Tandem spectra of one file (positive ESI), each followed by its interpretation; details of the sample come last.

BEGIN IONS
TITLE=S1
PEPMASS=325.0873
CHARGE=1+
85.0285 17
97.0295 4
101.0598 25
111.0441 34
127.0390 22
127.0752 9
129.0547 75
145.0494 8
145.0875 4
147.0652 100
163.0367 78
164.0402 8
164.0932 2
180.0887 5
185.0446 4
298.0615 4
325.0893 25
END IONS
Small ions: 101.0598 C5H9O2+, 85.0285 C4H5O2+. RT = 0.6 min

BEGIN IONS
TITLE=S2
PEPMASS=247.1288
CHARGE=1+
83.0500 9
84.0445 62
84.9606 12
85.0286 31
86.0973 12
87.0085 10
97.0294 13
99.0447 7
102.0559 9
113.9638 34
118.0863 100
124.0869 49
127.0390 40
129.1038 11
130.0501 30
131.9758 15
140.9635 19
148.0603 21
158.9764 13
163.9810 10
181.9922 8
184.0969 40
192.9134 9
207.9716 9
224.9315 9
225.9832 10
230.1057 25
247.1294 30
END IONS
Losses from the precursor: C5H7NO3 to 118.0863. Likely formula C10H18N2O5 ([M+H]+, ion C10H19N2O5+). Class: Carboxylic acids and derivatives. This scan alone may not settle the call. (p = 0.92). RT = 0.5 min.
Possible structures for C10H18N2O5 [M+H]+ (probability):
gamma-glutamylvaline, CC(C)C(NC(=O)CCC(N)C(=O)O)C(=O)O (0.19)
2-amino-5-[[(1S)-1-carboxybutyl]amino]-5-oxopentanoic acid, CCCC(NC(=O)CCC(N)C(=O)O)C(=O)O (0.13)
other (0.68)

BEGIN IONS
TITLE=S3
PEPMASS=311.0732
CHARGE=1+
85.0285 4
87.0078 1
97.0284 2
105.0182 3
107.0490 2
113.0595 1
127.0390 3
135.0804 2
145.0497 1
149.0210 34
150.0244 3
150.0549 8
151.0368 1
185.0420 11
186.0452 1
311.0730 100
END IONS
Losses from the precursor: C6H10O5 to 149.0210. Tentative composition C12H16NaO8+. May be an in-source fragment. (p = 0.51). RT = 0.5 min

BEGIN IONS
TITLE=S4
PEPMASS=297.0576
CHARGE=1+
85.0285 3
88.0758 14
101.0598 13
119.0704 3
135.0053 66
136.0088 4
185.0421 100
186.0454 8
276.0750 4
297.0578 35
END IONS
Losses from the precursor: C6H10O5 to 135.0053. Tentative composition C11H14NaO8+. (p = 0.66). RT = 0.6 min.
Possible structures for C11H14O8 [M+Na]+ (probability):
O=C(OC1OC(CO)C(O)C(O)C1O)c1ccco1 (in silico) (0.13)
Erigeroside, O=c1ccocc1OC1OC(CO)C(O)C(O)C1O (0.03)
other (0.84)

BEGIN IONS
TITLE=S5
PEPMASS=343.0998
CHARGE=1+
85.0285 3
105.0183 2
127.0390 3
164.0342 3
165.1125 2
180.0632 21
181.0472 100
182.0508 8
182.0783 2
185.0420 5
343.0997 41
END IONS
Losses from the precursor: C6H10O5 to 181.0472. Tentative composition C13H20NaO9+. (p = 0.65). RT = 0.5 min

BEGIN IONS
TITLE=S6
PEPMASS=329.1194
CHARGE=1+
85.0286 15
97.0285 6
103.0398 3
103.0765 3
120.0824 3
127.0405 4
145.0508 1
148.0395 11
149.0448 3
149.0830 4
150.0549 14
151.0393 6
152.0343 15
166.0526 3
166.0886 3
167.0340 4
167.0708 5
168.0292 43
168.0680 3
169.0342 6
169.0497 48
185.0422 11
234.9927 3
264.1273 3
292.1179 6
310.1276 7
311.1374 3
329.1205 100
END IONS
Tentative composition C13H22NaO8+. RT = 0.6 min

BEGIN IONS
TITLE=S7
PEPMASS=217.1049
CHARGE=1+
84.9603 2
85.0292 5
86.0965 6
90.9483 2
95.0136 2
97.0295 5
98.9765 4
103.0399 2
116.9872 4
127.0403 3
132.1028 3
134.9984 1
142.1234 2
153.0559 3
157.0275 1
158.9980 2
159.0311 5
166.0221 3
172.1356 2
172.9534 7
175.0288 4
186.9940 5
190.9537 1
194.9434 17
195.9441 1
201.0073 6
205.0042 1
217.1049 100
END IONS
Likely inorganic or metal-containing ion. This scan alone may not settle the call. (p = 0.78). RT = 0.5 min

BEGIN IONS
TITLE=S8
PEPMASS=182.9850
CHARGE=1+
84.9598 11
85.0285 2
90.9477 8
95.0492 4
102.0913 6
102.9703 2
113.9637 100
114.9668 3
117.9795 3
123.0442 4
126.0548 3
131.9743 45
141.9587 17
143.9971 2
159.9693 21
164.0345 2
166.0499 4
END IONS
Likely inorganic or metal-containing ion. (p = 0.80). RT = 0.5 min

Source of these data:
Species: Zea mays with Bacillus subtilis
Mass spectrometer: Q-Exactive
Preparation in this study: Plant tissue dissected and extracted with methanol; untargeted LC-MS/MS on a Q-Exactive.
Sample: extract: methanol; treatment: Bacillus subtilis inoculation; material: corn plant tissue
Study: Corn-Bacillus Interaction V
Keywords: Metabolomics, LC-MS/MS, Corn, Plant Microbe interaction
